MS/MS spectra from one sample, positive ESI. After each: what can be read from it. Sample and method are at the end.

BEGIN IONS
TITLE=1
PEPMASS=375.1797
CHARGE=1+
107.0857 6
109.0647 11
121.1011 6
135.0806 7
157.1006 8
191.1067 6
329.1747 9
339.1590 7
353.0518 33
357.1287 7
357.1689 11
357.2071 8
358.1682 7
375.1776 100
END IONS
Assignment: C21H27O6+; most likely C21H26O6 as [M+H]+. No structure assigned. tR 421 s.
Annotated peaks: 107.0857: C8H11+; 109.0647: C7H9O+; 121.1011: C9H13+; 135.0806: C9H11O+; 157.1006: C12H13+; 191.1067: C12H15O2+; 329.1747: C20H25O4+ (loss of CH2O2); 339.1590: C21H23O4+ (loss of 2 H2O); 357.1689: C21H25O5+ (loss of H2O); 375.1776: precursor
Candidates for C21H26O6 [M+H]+, with the chance of each: 2-Desmethylquassin, COC1=C(C)C2CC(=O)OC3CC4C(C)C=C(O)C(=O)C4(C)C(C1=O)C32C: 0.18; CC12CC(C=O)C(=O)C=C1CCC1C2C(=O)CC2(C)C1CCC2(O)C(=O)O: 0.13; other: 0.69

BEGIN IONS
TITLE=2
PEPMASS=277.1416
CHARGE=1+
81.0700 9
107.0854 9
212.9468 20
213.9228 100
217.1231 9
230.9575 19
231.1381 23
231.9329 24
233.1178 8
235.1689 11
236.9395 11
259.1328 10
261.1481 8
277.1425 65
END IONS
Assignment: Ion formula probably C16H21O4+. A better scan would help confirm this. Much of the strong signal is not assigned to this ion. tR 421 s.

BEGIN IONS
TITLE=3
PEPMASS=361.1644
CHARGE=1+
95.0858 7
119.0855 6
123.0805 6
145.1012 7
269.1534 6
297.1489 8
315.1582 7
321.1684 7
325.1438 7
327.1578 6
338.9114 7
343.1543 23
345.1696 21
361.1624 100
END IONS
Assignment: [M+H]+ of C20H24O6, probably Triptolide, CC(C)C12OC1C1OC13C1(C)CCC4=C(COC4=O)C1CC1OC13C2O. tR 407 s.
Annotated peaks: 95.0858: C7H11+; 119.0855: C9H11+; 123.0805: C8H11O+; 145.1012: C11H13+; 269.1534: C18H21O2+ (loss of C2H4O4); 297.1489: C19H21O3+ (loss of CH2O2 + H2O); 315.1582: C19H23O4+ (loss of CH2O2); 325.1438: C20H21O4+ (loss of 2 H2O); 343.1543: C20H23O5+ (loss of H2O); 361.1624: precursor
Candidates for C20H24O6 [M+H]+, with the chance of each: Triptolide, CC(C)C12OC1C1OC13C1(C)CCC4=C(COC4=O)C1CC1OC13C2O: 0.75; CC1C(=O)C23CC1CCC2C12COC(=O)C1C(C)(C)C(=O)CC2OC3=O: 0.04; other: 0.21

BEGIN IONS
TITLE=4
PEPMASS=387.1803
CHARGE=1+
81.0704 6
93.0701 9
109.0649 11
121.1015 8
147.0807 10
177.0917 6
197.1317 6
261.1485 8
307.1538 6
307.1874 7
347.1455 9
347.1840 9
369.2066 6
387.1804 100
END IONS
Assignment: Ion formula probably C22H27O6+. tR 406 s.
Annotated peaks: 81.0704: C6H9+; 93.0701: C7H9+; 109.0649: C7H9O+; 121.1015: C9H13+; 147.0807: C10H11O+; 177.0917: C11H13O2+; 197.1317: C15H17+; 261.1485: C16H21O3+; 307.1538: C17H23O5+ (loss of C5H4O); 387.1804: precursor

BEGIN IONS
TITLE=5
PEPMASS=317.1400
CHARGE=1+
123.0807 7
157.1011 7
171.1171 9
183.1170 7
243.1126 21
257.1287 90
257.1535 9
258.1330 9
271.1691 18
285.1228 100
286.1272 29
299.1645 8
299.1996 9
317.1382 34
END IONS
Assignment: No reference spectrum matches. Formula: undetermined. By mass alone: 171.1171 C13H15+, 157.1011 C12H13+. tR 424 s.

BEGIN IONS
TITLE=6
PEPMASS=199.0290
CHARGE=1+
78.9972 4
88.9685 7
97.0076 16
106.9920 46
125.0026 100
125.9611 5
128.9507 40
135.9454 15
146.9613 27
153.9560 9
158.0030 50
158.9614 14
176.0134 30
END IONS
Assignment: Likely inorganic or metal-containing ion. A better scan would help confirm this. tR 426 s.

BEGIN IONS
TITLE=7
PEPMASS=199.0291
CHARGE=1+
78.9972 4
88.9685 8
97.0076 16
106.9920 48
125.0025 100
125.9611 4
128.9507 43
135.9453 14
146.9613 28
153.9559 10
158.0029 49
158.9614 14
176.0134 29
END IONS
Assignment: Likely inorganic or metal-containing ion. A better scan would help confirm this. tR 414 s.

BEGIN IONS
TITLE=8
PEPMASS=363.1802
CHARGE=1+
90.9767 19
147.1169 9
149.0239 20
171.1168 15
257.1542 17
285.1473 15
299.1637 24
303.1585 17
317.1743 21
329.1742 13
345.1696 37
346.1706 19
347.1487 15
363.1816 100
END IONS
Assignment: C20H27O6+; most likely C20H26O6 as [M+H]+. No structure assigned. tR 405 s.
Annotated peaks: 147.1169: C11H15+; 149.0239: C8H5O3+; 171.1168: C13H15+; 257.1542: C17H21O2+; 285.1473: C18H21O3+ (loss of C2H6O3); 299.1637: C19H23O3+ (loss of CH2O2 + H2O); 303.1585: C18H23O4+ (loss of C2H4O2); 317.1743: C19H25O4+ (loss of CH2O2); 345.1696: C20H25O5+ (loss of H2O); 347.1487: C19H23O6+ (loss of CH4); 363.1816: precursor

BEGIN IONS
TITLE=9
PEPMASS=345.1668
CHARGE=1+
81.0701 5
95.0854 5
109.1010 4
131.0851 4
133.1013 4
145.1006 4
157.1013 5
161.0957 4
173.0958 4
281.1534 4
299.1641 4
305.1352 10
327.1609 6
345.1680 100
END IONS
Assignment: Ion formula probably C18H26NaO5+. tR 413 s.
Annotated peaks: 81.0701: C6H9+; 95.0854: C7H11+; 109.1010: C8H13+; 131.0851: C10H11+; 133.1013: C10H13+; 145.1006: C11H13+; 157.1013: C12H13+; 161.0957: C11H13O+; 173.0958: C12H13O+; 305.1352: C15H22NaO5+ (loss of C3H4); 345.1680: precursor

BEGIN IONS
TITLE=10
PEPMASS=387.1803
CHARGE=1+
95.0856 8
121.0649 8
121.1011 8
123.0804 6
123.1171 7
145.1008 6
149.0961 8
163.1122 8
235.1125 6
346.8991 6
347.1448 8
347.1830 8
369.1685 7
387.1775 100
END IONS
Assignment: Ion formula probably C22H27O6+. tR 415 s.
Annotated peaks: 95.0856: C7H11+; 121.0649: C8H9O+; 121.1011: C9H13+; 123.0804: C8H11O+; 123.1171: C9H15+; 145.1008: C11H13+; 149.0961: C10H13O+; 163.1122: C11H15O+; 235.1125: C17H15O+; 369.1685: C22H25O5+ (loss of H2O); 387.1775: precursor

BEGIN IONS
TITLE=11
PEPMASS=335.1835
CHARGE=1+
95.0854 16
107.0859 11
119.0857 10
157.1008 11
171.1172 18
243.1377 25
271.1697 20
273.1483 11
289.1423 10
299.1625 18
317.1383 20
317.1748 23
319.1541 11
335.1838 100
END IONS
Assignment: Ion formula probably C19H27O5+. tR 409 s.
Annotated peaks: 95.0854: C7H11+; 107.0859: C8H11+; 119.0857: C9H11+; 157.1008: C12H13+; 171.1172: C13H15+; 243.1377: C16H19O2+ (loss of C3H8O3); 271.1697: C18H23O2+ (loss of CH2O2 + H2O); 273.1483: C17H21O3+ (loss of C2H6O2); 289.1423: C17H21O4+ (loss of C2H6O); 299.1625: C19H23O3+ (loss of 2 H2O); 317.1748: C19H25O4+ (loss of H2O); 319.1541: C18H23O5+ (loss of CH4); 335.1838: precursor

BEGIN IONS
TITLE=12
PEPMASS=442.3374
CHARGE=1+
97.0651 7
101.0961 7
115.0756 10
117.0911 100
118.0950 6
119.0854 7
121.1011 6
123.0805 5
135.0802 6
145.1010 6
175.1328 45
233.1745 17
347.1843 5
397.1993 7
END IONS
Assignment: [M+NH4]+ of C21H44O8, probably PPG (7), CC(O)COC(C)COC(C)COC(C)COC(C)COC(C)COC(C)CO. tR 423 s.
Annotated peaks: 97.0651: C6H9O+; 101.0961: C6H13O+; 115.0756: C6H11O2+; 117.0911: C6H13O2+; 119.0854: C9H11+; 121.1011: C9H13+; 123.0805: C8H11O+; 135.0802: C9H11O+; 145.1010: C11H13+; 175.1328: C9H19O3+; 233.1745: C12H25O4+
Candidates for C21H44O8 [M+NH4]+, with the chance of each: PPG (7), CC(O)COC(C)COC(C)COC(C)COC(C)COC(C)COC(C)CO: 0.72; CC(O)COCC(C)OCC(C)OCC(C)OCC(C)OCC(C)OCC(C)O: 0.04; other: 0.24

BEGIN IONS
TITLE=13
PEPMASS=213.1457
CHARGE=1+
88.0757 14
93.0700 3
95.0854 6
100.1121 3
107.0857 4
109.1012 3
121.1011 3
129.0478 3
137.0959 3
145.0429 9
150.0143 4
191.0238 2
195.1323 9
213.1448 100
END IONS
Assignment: Ion formula probably C10H22NaO3+. This ion alone may not settle the call. tR 413 s.

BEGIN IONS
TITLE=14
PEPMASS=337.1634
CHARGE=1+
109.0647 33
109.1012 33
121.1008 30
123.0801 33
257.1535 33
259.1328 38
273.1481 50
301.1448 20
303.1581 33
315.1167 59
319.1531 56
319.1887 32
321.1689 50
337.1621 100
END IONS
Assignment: C18H25O6+; most likely C18H24O6 as [M+H]+. No structure assigned. tR 417 s.
Annotated peaks: 109.0647: C7H9O+; 109.1012: C8H13+; 121.1008: C9H13+; 123.0801: C8H11O+; 257.1535: C17H21O2+ (loss of CH4O4); 259.1328: C16H19O3+ (loss of C2H6O3); 273.1481: C17H21O3+ (loss of CH2O2 + H2O); 301.1448: C18H21O4+ (loss of 2 H2O); 319.1531: C18H23O5+ (loss of H2O); 337.1621: precursor

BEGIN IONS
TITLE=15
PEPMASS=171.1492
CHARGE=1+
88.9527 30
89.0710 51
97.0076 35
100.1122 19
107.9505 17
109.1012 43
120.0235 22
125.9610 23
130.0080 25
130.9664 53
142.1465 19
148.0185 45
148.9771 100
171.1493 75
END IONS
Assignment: C9H19N2O+; most likely C9H18N2O as [M+H]+. No structure assigned. Much of the strong signal is not assigned to this ion. tR 422 s.

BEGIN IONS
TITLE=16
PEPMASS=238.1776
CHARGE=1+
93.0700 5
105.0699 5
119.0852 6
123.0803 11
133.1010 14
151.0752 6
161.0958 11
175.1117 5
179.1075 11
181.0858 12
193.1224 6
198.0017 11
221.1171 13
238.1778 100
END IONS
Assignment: Ion formula probably C12H25NNaO2+. tR 410 s.

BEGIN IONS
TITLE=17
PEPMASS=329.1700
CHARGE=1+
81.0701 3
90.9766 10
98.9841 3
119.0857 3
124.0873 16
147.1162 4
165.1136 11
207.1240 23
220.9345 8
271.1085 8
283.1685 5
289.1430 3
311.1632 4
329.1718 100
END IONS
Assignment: Ion formula probably C18H26NaO4+. A better scan would help confirm this. tR 422 s.

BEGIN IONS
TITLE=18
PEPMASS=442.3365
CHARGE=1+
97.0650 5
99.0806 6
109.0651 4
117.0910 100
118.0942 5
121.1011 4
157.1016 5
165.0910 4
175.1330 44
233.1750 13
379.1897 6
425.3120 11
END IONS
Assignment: [M+NH4]+ of C21H44O8, probably PPG (7), CC(O)COC(C)COC(C)COC(C)COC(C)COC(C)COC(C)CO. Class: Organooxygen compounds. tR 412 s.
Annotated peaks: 97.0650: C6H9O+; 99.0806: C6H11O+; 109.0651: C7H9O+; 117.0910: C6H13O2+; 121.1011: C9H13+; 157.1016: C12H13+; 165.0910: C10H13O2+; 175.1330: C9H19O3+; 233.1750: C12H25O4+; 425.3120: C21H45O8+ (loss of NH3)
Candidates for C21H44O8 [M+NH4]+, with the chance of each: PPG (7), CC(O)COC(C)COC(C)COC(C)COC(C)COC(C)COC(C)CO: 0.72; CC(O)COCC(C)OCC(C)OCC(C)OCC(C)OCC(C)OCC(C)O: 0.04; other: 0.24

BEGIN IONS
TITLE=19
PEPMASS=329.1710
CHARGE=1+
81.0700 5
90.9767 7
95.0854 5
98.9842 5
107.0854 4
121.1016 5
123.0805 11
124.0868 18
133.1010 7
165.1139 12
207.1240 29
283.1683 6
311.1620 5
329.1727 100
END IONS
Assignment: Ion formula probably C18H26NaO4+. A better scan would help confirm this. tR 409 s.
Annotated peaks: 81.0700: C6H9+; 95.0854: C7H11+; 107.0854: C8H11+; 121.1016: C9H13+; 123.0805: C8H11O+; 133.1010: C10H13+; 283.1683: C17H24NaO2+ (loss of CH2O2); 311.1620: C18H24NaO3+ (loss of H2O); 329.1727: precursor

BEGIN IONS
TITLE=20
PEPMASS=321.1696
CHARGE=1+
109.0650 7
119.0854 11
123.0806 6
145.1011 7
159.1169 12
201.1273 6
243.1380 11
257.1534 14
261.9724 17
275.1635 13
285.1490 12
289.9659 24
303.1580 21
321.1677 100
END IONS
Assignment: C18H25O5+; most likely C18H24O5 as [M+H]+. No structure assigned. tR 415 s.
Annotated peaks: 109.0650: C7H9O+; 119.0854: C9H11+; 123.0806: C8H11O+; 145.1011: C11H13+; 159.1169: C12H15+; 201.1273: C14H17O+; 243.1380: C16H19O2+ (loss of C2H6O3); 257.1534: C17H21O2+ (loss of CH2O2 + H2O); 275.1635: C17H23O3+ (loss of CH2O2); 285.1490: C18H21O3+ (loss of 2 H2O); 303.1580: C18H23O4+ (loss of H2O); 321.1677: precursor

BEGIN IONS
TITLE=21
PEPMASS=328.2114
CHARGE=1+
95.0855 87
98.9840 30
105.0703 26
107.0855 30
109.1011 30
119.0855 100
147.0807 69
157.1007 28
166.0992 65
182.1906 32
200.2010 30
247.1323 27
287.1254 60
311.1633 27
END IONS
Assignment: Ion formula probably C17H30NO5+. tR 410 s.
Annotated peaks: 95.0855: C7H11+; 105.0703: C8H9+; 107.0855: C8H11+; 109.1011: C8H13+; 119.0855: C9H11+; 147.0807: C10H11O+; 157.1007: C12H13+; 166.0992: C10H14O2+•; 182.1906: C12H24N+; 200.2010: C12H26NO+; 247.1323: C15H19O3+ (loss of C2H11NO2)

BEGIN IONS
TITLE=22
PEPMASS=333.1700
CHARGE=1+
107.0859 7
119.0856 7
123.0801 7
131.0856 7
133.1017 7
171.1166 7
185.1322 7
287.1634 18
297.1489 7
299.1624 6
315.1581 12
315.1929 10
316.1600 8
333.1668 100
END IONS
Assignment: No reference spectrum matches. Formula: undetermined. Precursor loses 2 H2O to 297.1489, CH2O2 to 287.1634, C6H10O5 to 171.1166. By mass alone: 171.1166 C13H15+, 133.1017 C10H13+, 131.0856 C10H11+, 119.0856 C9H11+, 107.0859 C8H11+. tR 419 s.

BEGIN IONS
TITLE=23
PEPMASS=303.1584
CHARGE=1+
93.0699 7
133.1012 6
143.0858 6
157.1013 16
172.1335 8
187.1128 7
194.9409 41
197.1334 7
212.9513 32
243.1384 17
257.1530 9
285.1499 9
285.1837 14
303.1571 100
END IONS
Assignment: Ion formula probably C18H23O4+. tR 416 s.
Annotated peaks: 93.0699: C7H9+; 133.1012: C10H13+; 143.0858: C11H11+; 157.1013: C12H13+; 187.1128: C13H15O+; 197.1334: C15H17+; 243.1384: C16H19O2+ (loss of C2H4O2); 257.1530: C17H21O2+ (loss of CH2O2); 285.1499: C18H21O3+ (loss of H2O); 303.1571: precursor

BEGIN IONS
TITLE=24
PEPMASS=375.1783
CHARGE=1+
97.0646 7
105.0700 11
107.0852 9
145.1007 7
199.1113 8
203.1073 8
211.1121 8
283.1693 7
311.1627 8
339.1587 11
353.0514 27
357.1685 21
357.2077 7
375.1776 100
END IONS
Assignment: Ion formula C19H28NaO6+; adduct and structure open. This ion alone may not settle the call. tR 415 s.
Annotated peaks: 97.0646: C6H9O+; 105.0700: C8H9+; 107.0852: C8H11+; 145.1007: C11H13+; 199.1113: C14H15O+; 203.1073: C13H15O2+; 283.1693: C19H23O2+ (loss of H5NaO4); 311.1627: C18H24NaO3+ (loss of CH2O2 + H2O); 357.1685: C19H26NaO5+ (loss of H2O); 375.1776: precursor

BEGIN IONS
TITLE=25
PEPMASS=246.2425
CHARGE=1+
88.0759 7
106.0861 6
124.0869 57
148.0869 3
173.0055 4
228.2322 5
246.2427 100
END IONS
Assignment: Ion formula C14H32NO2+; adduct and structure open. tR 423 s.

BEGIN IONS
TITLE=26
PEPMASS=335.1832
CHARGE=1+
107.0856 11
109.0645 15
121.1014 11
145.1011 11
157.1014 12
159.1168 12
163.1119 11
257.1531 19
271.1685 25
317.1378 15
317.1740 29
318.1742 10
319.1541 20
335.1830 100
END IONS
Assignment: Ion formula probably C19H27O5+. A better scan would help confirm this. tR 425 s.
Annotated peaks: 107.0856: C8H11+; 109.0645: C7H9O+; 121.1014: C9H13+; 145.1011: C11H13+; 157.1014: C12H13+; 159.1168: C12H15+; 163.1119: C11H15O+; 257.1531: C17H21O2+ (loss of C2H6O3); 271.1685: C18H23O2+ (loss of CH2O2 + H2O); 317.1740: C19H25O4+ (loss of H2O); 319.1541: C18H23O5+ (loss of CH4); 335.1830: precursor

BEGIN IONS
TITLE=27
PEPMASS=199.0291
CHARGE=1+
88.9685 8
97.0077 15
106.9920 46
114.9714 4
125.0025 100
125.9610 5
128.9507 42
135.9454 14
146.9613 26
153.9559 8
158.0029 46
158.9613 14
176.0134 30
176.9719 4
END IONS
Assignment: Likely inorganic or metal-containing ion. A better scan would help confirm this. tR 420 s.

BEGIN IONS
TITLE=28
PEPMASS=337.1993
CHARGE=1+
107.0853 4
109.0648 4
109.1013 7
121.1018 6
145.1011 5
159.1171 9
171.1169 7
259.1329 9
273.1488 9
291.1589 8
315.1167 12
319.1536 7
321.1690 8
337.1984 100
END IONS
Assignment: Ion formula probably C19H29O5+. A better scan would help confirm this. tR 419 s.
Annotated peaks: 107.0853: C8H11+; 109.0648: C7H9O+; 109.1013: C8H13+; 121.1018: C9H13+; 145.1011: C11H13+; 159.1171: C12H15+; 171.1169: C13H15+; 259.1329: C16H19O3+ (loss of C3H10O2); 273.1488: C17H21O3+ (loss of C2H8O2); 291.1589: C17H23O4+ (loss of C2H6O); 321.1690: C18H25O5+ (loss of CH4); 337.1984: precursor

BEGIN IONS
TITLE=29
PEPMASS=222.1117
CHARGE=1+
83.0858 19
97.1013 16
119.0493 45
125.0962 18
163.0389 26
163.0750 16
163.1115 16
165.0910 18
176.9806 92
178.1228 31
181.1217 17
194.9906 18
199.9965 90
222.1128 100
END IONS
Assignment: Ion formula probably C12H16NO3+. tR 418 s.
Annotated peaks: 83.0858: C6H11+; 97.1013: C7H13+; 119.0493: C8H7O+; 125.0962: C8H13O+ (loss of C4H3NO2); 163.0389: C9H7O3+ (loss of C3H9N); 163.0750: C10H11O2+ (loss of C2H5NO); 163.1115: C11H15O+ (loss of CHNO2); 165.0910: C10H13O2+ (loss of C2H3NO); 178.1228: C11H16NO+ (loss of CO2); 222.1128: precursor

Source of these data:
Source given for the study: environmental samples
MS platform: Q Exactive
Preparation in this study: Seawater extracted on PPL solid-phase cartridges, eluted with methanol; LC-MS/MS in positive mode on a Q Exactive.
Material: seawater dissolved organic matter
Method: positive mode
Extract: PPL solid-phase extraction
Title: Marine DOM Hawaii K-Bay Survey
Tags: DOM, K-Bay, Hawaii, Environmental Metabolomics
